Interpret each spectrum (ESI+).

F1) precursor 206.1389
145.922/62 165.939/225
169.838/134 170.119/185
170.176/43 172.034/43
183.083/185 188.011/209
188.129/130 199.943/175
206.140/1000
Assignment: Ion formula probably C9H20NO4+. It comes off at 162 s.

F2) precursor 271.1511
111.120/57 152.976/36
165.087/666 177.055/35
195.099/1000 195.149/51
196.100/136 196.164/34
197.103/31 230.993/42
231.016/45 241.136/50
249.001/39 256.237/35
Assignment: Ion formula probably C10H19N6O3+. This ion alone may not settle the call. It comes off at 165 s.
Peaks: m/z 165.087 C6H9N6+ (loss of C4H10O3); m/z 195.099 C7H11N6O+ (loss of C3H8O2)

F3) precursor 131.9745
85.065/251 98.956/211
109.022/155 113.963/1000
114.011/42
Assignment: Ion formula probably CH5NNaOP2+. This scan alone may not settle the call. It comes off at 165 s.

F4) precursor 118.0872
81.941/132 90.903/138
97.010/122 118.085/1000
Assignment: Ion formula probably C5H12NO2+. This scan alone may not settle the call. It comes off at 167 s.

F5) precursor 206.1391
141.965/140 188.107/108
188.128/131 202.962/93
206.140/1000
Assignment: C9H20NO4+; most likely C9H19NO4 as [M+H]+. No structure assigned. It comes off at 167 s.

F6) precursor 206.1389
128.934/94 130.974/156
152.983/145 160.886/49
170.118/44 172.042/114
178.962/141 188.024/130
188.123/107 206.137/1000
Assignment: Ion formula C9H20NO4+; adduct and structure open. This scan alone may not settle the call. It comes off at 169 s.

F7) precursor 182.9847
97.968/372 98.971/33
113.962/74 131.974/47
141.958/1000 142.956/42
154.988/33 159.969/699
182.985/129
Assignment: Likely inorganic or metal-containing ion. It comes off at 170 s.

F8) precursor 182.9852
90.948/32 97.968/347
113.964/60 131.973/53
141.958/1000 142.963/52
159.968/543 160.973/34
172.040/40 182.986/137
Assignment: Likely inorganic or metal-containing ion. It comes off at 171 s.

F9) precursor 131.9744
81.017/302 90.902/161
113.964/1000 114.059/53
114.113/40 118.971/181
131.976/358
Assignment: Ion formula probably CH5NNaOP2+. This scan alone may not settle the call. It comes off at 172 s.

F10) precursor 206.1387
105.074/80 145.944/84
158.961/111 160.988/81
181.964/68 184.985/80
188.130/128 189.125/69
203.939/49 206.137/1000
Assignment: Ion formula probably C9H20NO4+. It comes off at 173 s.

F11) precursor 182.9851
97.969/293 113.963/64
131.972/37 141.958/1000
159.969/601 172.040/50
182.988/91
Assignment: Likely inorganic or metal-containing ion. It comes off at 174 s.

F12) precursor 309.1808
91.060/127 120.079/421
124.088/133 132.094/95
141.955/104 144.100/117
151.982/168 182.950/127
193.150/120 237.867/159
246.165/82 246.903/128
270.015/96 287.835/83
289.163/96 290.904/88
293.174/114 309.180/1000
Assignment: C16H25N2O4+; most likely C16H24N2O4 as [M+H]+. No structure assigned. It comes off at 174 s.

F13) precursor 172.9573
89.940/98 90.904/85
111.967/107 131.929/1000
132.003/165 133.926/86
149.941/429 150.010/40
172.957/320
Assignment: Likely inorganic or metal-containing ion. It comes off at 174 s.

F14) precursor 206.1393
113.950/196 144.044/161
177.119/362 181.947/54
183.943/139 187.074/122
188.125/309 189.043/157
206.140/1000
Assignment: Ion formula probably C9H20NO4+. It comes off at 174 s.

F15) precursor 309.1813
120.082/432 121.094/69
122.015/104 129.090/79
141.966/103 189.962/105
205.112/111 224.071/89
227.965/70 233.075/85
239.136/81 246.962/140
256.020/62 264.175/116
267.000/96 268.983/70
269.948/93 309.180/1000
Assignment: C16H25N2O4+; most likely C16H24N2O4 as [M+H]+. No structure assigned. It comes off at 175 s.

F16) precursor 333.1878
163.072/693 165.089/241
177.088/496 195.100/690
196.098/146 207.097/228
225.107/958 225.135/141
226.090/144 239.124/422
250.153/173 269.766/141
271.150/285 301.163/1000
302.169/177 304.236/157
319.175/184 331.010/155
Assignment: C12H25N6O5+; most likely C12H24N6O5 as [M+H]+. No structure assigned. It comes off at 176 s.
Peaks: m/z 165.089 C6H9N6+ (loss of C6H16O5); m/z 177.088 C7H9N6+ (loss of C5H16O5); m/z 195.100 C9H13N3O2+•; m/z 207.097 C7H15N2O5+ (loss of C5H10N4); m/z 225.135 C10H17N4O2+ (loss of C2H8N2O3); m/z 239.124 C9H15N6O2+ (loss of C3H10O3); m/z 271.150 C10H19N6O3+ (loss of C2H6O2); m/z 301.163 C11H21N6O4+ (loss of CH4O)
Structure candidates for C12H24N6O5 [M+H]+, most likely first: 0.47 COCN(COC)c1nc(NCO)nc(N(COC)COC)n1; 0.30 COCNc1nc(N(CO)COC)nc(N(COC)COC)n1; 0.23 other

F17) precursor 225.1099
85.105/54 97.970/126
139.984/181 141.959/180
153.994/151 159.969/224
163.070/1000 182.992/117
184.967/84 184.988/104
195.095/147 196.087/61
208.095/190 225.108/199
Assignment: Ion formula C10H18NaO4+; adduct and structure open. This scan alone may not settle the call. Much of the strong signal is not assigned to this ion. It comes off at 180 s.

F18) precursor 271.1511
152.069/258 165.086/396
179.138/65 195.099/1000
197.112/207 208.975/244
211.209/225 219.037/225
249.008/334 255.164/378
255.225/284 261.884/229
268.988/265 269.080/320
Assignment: Ion formula probably C10H19N6O3+. May be an in-source fragment. Much of the strong signal is not assigned to this ion. It comes off at 180 s.

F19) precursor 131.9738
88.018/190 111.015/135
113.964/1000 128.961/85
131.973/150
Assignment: Ion formula probably CH5NNaOP2+. This scan alone may not settle the call. It comes off at 181 s.

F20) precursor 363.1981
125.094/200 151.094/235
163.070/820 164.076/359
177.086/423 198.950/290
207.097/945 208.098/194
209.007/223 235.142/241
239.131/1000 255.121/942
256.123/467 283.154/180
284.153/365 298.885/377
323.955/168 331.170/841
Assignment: Ion formula probably C13H27N6O6+. It comes off at 181 s.

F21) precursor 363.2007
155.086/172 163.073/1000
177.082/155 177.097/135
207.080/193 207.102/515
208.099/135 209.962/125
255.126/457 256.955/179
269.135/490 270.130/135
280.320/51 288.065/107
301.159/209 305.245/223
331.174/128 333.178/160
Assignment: C13H27N6O6+; most likely C13H26N6O6 as [M+H]+. No structure assigned. It comes off at 184 s.
Peaks: m/z 163.073 C6H7N6+; m/z 269.135 C10H17N6O3+ (loss of C3H10O3); m/z 270.130 C11H18N4O4+•; m/z 331.174 C12H23N6O5+ (loss of CH4O)
Structure candidates for C13H26N6O6 [M+H]+, most likely first: 0.38 COCN(COC)c1nc(N(CO)CO)nc(N(COC)COC)n1; 0.04 COCN(CO)c1nc(N(COC)COC)nc(N(CO)C(C)O)n1; 0.58 other

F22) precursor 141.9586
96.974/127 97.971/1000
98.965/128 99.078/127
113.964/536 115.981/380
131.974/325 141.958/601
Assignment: Likely inorganic or metal-containing ion. It comes off at 188 s.

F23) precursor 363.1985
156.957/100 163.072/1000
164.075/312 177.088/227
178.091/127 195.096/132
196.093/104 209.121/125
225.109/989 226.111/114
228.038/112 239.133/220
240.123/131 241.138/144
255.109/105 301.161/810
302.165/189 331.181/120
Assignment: C13H27N6O6+; most likely C13H26N6O6 as [M+H]+. No structure assigned. It comes off at 189 s.
Peaks: m/z 177.088 C7H9N6+ (loss of C6H18O6); m/z 195.096 C6H15N2O5+ (loss of C7H12N4O); m/z 196.093 C5H14N3O5+ (loss of C8H13N3O); m/z 225.109 C7H17N2O6+ (loss of C6H10N4); m/z 239.133 C7H19N4O5+ (loss of C6H8N2O); m/z 241.138 C8H21N2O6+ (loss of C5H6N4); m/z 255.109 C10H15N4O4+ (loss of C3H12N2O2); m/z 301.161 C11H21N6O4+ (loss of C2H6O2)
Structure candidates for C13H26N6O6 [M+H]+, most likely first: 0.51 COCN(CO)c1nc(N(CO)COC)nc(N(COC)COC)n1; 0.08 COCN(COC)c1nc(N(CO)CO)nc(N(COC)COC)n1; 0.41 other

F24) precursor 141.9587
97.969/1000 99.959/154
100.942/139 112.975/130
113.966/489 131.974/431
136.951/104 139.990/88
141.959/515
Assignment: Likely inorganic or metal-containing ion. It comes off at 190 s.

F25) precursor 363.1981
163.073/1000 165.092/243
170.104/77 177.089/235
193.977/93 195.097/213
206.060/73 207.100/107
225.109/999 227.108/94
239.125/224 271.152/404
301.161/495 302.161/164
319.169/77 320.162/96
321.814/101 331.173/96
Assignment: C13H27N6O6+; most likely C13H26N6O6 as [M+H]+. No structure assigned. It comes off at 191 s.
Peaks: m/z 163.073 C6H7N6+; m/z 170.104 C6H12N5O+ (loss of C7H15NO5); m/z 177.089 C7H9N6+ (loss of C6H18O6); m/z 195.097 C6H15N2O5+ (loss of C7H12N4O); m/z 207.100 C10H13N3O2+•; m/z 225.109 C7H17N2O6+ (loss of C6H10N4); m/z 239.125 C8H19N2O6+ (loss of C5H8N4); m/z 271.152 C10H19N6O3+ (loss of C3H8O3); m/z 301.161 C11H21N6O4+ (loss of C2H6O2); m/z 331.173 C12H23N6O5+ (loss of CH4O)
Structure candidates for C13H26N6O6 [M+H]+, most likely first: 0.51 COCN(CO)c1nc(N(CO)COC)nc(N(COC)COC)n1; 0.08 COCN(COC)c1nc(N(CO)CO)nc(N(COC)COC)n1; 0.41 other

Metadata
Species: Homo sapiens
Mass spectrometer: maXis
Clinical group: severe dental caries
Method: C18 reverse phase, ESI positive, maXis
Extract: methanol-water (4:1)
Dentition stage: Primary
Material: saliva
Data set: Children Saliva
